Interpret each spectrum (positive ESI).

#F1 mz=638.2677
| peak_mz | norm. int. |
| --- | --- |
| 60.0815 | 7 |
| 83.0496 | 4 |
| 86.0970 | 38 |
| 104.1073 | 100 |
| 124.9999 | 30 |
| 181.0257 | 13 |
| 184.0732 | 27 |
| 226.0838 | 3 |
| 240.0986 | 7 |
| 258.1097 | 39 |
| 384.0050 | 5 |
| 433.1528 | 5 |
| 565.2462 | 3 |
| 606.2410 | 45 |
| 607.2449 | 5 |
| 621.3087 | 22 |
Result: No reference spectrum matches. No confident formula. Fragments with one fitting formula: 104.1073 C5H14NO+, 86.0970 C5H12N+. Often a marker: 104.1073 (choline); isomers are possible. Eluted at 4.6 min.

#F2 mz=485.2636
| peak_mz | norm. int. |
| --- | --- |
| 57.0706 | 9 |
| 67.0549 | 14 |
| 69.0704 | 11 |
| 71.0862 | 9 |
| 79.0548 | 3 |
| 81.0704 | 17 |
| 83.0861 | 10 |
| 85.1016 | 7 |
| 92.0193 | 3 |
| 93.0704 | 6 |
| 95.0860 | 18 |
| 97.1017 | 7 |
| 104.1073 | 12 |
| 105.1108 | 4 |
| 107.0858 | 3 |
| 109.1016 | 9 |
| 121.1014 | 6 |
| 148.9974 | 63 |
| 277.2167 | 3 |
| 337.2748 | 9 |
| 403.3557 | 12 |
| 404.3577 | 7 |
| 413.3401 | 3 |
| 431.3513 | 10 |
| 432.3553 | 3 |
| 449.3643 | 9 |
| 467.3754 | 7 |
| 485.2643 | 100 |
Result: [M+Na]+ of C23H43O7P; a weak lead is CCCCCC=CCC=CCCCCCCCC(=O)OCC(O)COP(=O)(O)OCC or something close to it. Likely class: Glycerophospholipids. (p = 0.52). Eluted at 4.6 min.
Fragment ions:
57.0706: C4H9+
67.0549: C5H7+
69.0704: C5H9+
71.0862: C5H11+
79.0548: C6H7+
81.0704: C6H9+
83.0861: C6H11+
85.1016: C6H13+
93.0704: C7H9+
95.0860: C7H11+
97.1017: C7H13+
107.0858: C8H11+
109.1016: C8H13+
121.1014: C9H13+
148.9974: C2H7NaO4P+
277.2167: C18H29O2+
337.2748: C21H37O3+
485.2643: C23H43NaO7P+ precursor
Structure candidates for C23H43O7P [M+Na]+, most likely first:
CCCCCC=CCC=CCCCCCCCC(=O)OCC(O)COP(=O)(O)OCC (0.38)
CCCCCC=CCC=CCCCCCCCC(=O)OCC(O)COP(=O)(OC)OC (in silico) (0.08)
not listed (0.54)

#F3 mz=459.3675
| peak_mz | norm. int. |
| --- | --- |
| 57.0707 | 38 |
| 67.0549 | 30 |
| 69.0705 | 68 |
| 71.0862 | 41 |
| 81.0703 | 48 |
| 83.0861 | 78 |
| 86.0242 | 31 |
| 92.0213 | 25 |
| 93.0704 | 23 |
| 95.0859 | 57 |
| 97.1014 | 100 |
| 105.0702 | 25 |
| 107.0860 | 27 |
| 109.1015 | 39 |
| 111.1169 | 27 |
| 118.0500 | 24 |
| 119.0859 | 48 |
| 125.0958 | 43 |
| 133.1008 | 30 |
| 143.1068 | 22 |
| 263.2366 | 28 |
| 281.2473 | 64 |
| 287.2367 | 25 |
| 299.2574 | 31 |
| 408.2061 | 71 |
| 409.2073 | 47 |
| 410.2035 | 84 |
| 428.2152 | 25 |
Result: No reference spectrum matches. No confident formula. Fragments with one fitting formula: 143.1068 C8H15O2+, 119.0859 C9H11+, 118.0500 C4H8NO3+, 111.1169 C8H15+, 109.1015 C8H13+, 107.0860 C8H11+, 105.0702 C8H9+, 97.1014 C7H13+, 95.0859 C7H11+, 93.0704 C7H9+, 86.0242 C3H4NO2+, 83.0861 C6H11+, 81.0703 C6H9+, 71.0862 C5H11+, 69.0705 C5H9+, 67.0549 C5H7+. Eluted at 4.6 min.

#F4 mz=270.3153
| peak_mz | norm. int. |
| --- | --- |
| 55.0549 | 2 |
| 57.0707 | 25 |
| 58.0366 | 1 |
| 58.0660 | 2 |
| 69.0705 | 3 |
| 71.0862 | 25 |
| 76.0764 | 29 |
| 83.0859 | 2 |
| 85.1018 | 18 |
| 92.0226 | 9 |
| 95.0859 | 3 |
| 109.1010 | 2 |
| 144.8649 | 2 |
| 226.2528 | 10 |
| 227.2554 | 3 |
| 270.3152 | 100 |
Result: Ion formula C18H40N+; adduct and structure open. Likely class: Organonitrogen compounds. (p = 1.00). Eluted at 4.6 min.
Fragment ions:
55.0549: C4H7+
57.0707: C4H9+
58.0660: C3H8N+
69.0705: C5H9+
71.0862: C5H11+
83.0859: C6H11+
85.1018: C6H13+
226.2528: C15H32N+ (C3H8 lost)
270.3152: C18H40N+ precursor

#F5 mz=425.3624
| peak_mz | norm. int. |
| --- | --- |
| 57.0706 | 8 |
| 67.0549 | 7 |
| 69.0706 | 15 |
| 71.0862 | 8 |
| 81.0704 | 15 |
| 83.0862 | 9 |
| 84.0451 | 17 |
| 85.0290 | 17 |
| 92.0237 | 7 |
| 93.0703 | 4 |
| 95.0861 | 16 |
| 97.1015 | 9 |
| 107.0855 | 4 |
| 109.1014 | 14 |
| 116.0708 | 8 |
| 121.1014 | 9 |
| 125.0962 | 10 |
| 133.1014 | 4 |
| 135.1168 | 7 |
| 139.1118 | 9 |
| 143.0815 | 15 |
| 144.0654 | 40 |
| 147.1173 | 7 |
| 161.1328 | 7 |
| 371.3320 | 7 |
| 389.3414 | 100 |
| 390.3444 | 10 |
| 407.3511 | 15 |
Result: Ion formula probably C26H49O4+. (p = 0.59). Eluted at 4.7 min.
Fragment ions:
57.0706: C4H9+
67.0549: C5H7+
69.0706: C5H9+
71.0862: C5H11+
81.0704: C6H9+
83.0862: C6H11+
85.0290: C4H5O2+
93.0703: C7H9+
95.0861: C7H11+
97.1015: C7H13+
109.1014: C8H13+
121.1014: C9H13+
125.0962: C8H13O+
133.1014: C10H13+
135.1168: C10H15+
139.1118: C9H15O+
147.1173: C11H15+
161.1328: C12H17+
371.3320: C26H43O+ (3 H2O lost)
389.3414: C26H45O2+ (2 H2O lost)

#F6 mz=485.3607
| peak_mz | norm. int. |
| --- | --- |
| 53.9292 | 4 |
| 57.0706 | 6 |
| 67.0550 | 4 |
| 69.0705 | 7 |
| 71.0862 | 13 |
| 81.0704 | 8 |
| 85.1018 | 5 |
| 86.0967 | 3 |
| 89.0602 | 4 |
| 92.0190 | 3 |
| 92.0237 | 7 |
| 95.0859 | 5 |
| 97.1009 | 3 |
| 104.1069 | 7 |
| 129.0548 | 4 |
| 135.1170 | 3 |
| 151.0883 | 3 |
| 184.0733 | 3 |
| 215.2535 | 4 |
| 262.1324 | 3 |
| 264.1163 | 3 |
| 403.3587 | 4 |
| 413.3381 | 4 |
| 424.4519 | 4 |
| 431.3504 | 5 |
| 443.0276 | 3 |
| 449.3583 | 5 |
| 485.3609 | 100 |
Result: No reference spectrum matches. No confident formula. Fragments with one fitting formula: 135.1170 C10H15+, 129.0548 C6H9O3+, 104.1069 C5H14NO+, 97.1009 C7H13+, 95.0859 C7H11+, 89.0602 C4H9O2+, 86.0967 C5H12N+, 85.1018 C6H13+, 81.0704 C6H9+, 71.0862 C5H11+, 69.0705 C5H9+. Often a marker: 104.1069 (choline), 89.0602 (polyethylene glycol unit); isomers are possible. Eluted at 4.7 min.

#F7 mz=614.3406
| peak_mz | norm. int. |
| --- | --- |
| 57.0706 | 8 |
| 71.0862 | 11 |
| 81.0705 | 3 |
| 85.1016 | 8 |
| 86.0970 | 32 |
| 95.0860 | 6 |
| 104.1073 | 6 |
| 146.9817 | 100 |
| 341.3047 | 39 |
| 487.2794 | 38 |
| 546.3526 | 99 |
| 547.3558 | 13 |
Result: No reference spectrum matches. No confident formula. Fragments with one fitting formula: 104.1073 C5H14NO+, 95.0860 C7H11+, 86.0970 C5H12N+, 85.1016 C6H13+, 71.0862 C5H11+. Often a marker: 86.0970 (leucine or isoleucine immonium); isomers are possible. Eluted at 4.7 min.

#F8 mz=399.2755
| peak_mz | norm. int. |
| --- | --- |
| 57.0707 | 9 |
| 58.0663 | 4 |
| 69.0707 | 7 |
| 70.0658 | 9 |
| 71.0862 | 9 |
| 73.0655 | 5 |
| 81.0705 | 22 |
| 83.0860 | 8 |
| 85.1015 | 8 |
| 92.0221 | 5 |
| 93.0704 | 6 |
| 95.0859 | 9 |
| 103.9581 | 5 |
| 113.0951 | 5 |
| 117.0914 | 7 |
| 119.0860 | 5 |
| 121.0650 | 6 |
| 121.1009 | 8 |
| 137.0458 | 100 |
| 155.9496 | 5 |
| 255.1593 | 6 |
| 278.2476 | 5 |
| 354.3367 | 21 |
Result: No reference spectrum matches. Tentative formulas, best first: C23H35N4O2+ (77% of fragment height). Fragments with one fitting formula: 137.0458 C5H5N4O+, 121.1009 C9H13+, 121.0650 C8H9O+, 119.0860 C9H11+, 117.0914 C6H13O2+, 95.0859 C7H11+, 93.0704 C7H9+, 85.1015 C6H13+, 83.0860 C6H11+, 81.0705 C6H9+, 73.0655 C4H9O+, 71.0862 C5H11+, 70.0658 C4H8N+. Eluted at 4.8 min.

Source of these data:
Source: Homo sapiens
MS platform: Q-Exactive MS
Study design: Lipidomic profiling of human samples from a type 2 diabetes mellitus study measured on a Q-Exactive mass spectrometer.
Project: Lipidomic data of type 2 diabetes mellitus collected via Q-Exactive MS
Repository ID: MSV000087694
